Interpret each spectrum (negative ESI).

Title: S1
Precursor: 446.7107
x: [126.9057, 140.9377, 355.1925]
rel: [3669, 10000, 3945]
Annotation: Likely inorganic or metal-containing ion. A better scan would help confirm this. It comes off at 397 s.

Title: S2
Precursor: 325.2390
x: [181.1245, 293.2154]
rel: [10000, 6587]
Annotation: Tentative composition C19H33O4-. A better scan would help confirm this. It comes off at 516 s.

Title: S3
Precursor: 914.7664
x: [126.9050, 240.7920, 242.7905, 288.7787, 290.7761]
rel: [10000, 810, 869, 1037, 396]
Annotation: Tentative composition C53H104NO10-. Much of the strong signal is not assigned to this ion. It comes off at 557 s.

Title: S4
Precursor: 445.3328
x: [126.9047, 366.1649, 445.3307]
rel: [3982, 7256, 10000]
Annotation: Tentative composition C28H45O4-. Another ion of the same compound would help confirm this. Much of the strong signal is not assigned to this ion. It comes off at 661 s.

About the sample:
Sample origin: Asparagopsis taxiformis
Instrument: Bruker timsTOF
Preparation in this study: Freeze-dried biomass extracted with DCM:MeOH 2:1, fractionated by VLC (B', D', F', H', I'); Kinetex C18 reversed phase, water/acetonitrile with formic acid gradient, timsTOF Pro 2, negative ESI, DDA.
Sample metadata: time: Summer; sampling year: 2022; material: gametophyte thalli; sample source: sample
Study: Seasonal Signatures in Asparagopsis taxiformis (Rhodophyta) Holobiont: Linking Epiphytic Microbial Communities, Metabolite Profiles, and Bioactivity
